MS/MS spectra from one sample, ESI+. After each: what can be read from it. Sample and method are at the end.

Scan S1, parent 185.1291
strong (>30%): 111.0445 [C6H7O2+ (C3H10N2 lost)] 149.0602 137.0598 167.1072 185.1297 [precursor] 121.1013 112.0763 [C6H10NO+ (C3H7NO lost)] 108.9615 107.0856 [C8H11+ (CH6N2O2 lost)]
medium (5-30%): 123.0444 103.0952 121.0652 [C8H9O+ (CH8N2O lost)] 139.1121 69.0701 [C5H9+] 102.0919 [C5H12NO+ (C4H5NO lost)] 125.0965 [C8H13O+ (CH4N2O lost)] 125.0601 [C7H9O2+ (C2H8N2 lost)] 109.0651 [C7H9O+ (C2H8N2O lost)]
Result: Best ion formula, uncertain: C9H17N2O2+. Elutes at 9.2 min.

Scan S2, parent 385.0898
strong (>30%): 120.0812 [C8H10N+] 156.0119 [C6H6NO2S+]
medium (5-30%): 108.0447 [C6H6NO+] 93.0577 89.0599 [C4H9O2+] 118.0658 [C8H8N+]
weak (<5%): 103.0394 [C4H7O3+] 184.0429 [C8H10NO2S+] 68.0499 105.0410 231.7855 128.9534 133.0863 138.9910 110.0600 92.8909
Result: Best ion formula, uncertain: C16H21N2O5S2+. Elutes at 9.2 min.
Candidates for C16H20N2O5S2 [M+H]+, with the chance of each: 0.46 4-[2-[2-(4-aminophenyl)sulfonylethoxy]ethylsulfonyl]aniline, Nc1ccc(S(=O)(=O)CCOCCS(=O)(=O)c2ccc(N)cc2)cc1; 0.54 none of these

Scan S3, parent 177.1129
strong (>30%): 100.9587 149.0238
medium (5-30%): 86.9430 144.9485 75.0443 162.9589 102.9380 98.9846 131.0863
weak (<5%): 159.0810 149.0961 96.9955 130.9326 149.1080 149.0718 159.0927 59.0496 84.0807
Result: By mass alone: 75.0443 C3H7O2+. Elutes at 9.2 min.

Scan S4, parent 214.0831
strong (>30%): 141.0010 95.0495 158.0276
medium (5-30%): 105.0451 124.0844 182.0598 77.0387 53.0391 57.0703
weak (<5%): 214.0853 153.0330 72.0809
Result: By mass alone: 105.0451 C6H5N2+, 95.0495 C6H7O+, 77.0387 C6H5+, 57.0703 C4H9+, 53.0391 C4H5+. Elutes at 9.2 min.

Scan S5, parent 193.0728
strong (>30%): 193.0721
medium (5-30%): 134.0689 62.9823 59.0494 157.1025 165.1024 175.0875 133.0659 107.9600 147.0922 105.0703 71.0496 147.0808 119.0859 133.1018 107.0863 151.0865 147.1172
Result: By mass alone: 119.0859 C9H11+, 71.0496 C4H7O+, 59.0494 C3H7O+. Elutes at 9.3 min.

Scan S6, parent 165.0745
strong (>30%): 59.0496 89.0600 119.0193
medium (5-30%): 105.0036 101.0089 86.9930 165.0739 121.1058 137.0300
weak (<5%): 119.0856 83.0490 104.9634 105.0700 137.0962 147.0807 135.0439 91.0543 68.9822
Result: By mass alone: 89.0600 C4H9O2+, 59.0496 C3H7O+. Elutes at 9.3 min.

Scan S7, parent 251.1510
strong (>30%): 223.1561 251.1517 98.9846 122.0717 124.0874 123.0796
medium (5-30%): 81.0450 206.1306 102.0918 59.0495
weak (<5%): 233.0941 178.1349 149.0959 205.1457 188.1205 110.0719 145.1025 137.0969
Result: Mass differences fit CO to 223.1561. By mass alone: 124.0874 C6H10N3+, 122.0717 C6H8N3+, 102.0918 C5H12NO+, 81.0450 C4H5N2+, 59.0495 C3H7O+. Elutes at 9.3 min.

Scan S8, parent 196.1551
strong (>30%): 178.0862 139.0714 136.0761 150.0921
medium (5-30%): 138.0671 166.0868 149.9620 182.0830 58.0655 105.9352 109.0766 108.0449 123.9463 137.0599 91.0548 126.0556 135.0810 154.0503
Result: Best ion formula, uncertain: C8H22NO4+. This scan alone may not settle the call. Elutes at 9.4 min.

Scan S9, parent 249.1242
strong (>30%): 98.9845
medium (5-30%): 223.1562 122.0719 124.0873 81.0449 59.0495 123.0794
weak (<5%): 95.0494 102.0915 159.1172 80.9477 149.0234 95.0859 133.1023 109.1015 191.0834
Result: By mass alone: 124.0873 C6H10N3+, 81.0449 C4H5N2+, 59.0495 C3H7O+. Elutes at 9.4 min.

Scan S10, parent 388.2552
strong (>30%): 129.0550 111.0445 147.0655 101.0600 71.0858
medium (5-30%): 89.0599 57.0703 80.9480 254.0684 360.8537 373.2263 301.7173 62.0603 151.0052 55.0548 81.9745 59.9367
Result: Probably not a sample metabolite as such: magnesium adduct ion, MgC18H38NO6+. Elutes at 9.4 min.

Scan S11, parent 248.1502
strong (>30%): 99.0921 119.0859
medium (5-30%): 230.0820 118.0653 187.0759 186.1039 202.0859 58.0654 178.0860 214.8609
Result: By mass alone: 99.0921 C5H11N2+, 58.0654 C3H8N+. Elutes at 9.5 min.

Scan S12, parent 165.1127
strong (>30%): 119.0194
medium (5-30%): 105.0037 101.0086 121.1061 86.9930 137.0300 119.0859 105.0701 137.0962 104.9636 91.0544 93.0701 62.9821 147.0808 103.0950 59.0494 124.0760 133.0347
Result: Best ion formula, uncertain: C7H17O4+. This scan alone may not settle the call. Some main peaks are unassigned, so the spectrum may be mixed. Elutes at 9.6 min.

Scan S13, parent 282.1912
strong (>30%): 89.0601 [C4H9O2+]
medium (5-30%): 133.0865 [C6H13O3+] 158.0994 177.1128 [C8H17O4+] 58.0655 150.0778
weak (<5%): 192.0442 264.1609
Result: Likely 18-Crown-6, C1COCCOCCOCCOCCOCCO1 (C12H24O6, [M+NH4]+). Likely class: Organooxygen compounds. Elutes at 9.6 min.
Candidates for C12H24O6 [M+NH4]+, with the chance of each: 0.78 18-Crown-6, C1COCCOCCOCCOCCOCCO1; 0.22 none of these

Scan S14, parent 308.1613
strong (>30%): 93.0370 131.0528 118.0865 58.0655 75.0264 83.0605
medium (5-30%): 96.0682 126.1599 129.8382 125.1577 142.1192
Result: By mass alone: 118.0865 C5H12NO2+, 83.0605 C4H7N2+, 58.0655 C3H8N+. Elutes at 9.7 min.

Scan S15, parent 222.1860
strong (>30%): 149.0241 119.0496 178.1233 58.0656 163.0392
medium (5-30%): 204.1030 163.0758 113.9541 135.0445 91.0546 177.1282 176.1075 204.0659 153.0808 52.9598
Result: Likely formula C14H23NO ([M+H]+, ion C14H24NO+). Elutes at 9.7 min.

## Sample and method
Acquired on: Q Exactive
Preparation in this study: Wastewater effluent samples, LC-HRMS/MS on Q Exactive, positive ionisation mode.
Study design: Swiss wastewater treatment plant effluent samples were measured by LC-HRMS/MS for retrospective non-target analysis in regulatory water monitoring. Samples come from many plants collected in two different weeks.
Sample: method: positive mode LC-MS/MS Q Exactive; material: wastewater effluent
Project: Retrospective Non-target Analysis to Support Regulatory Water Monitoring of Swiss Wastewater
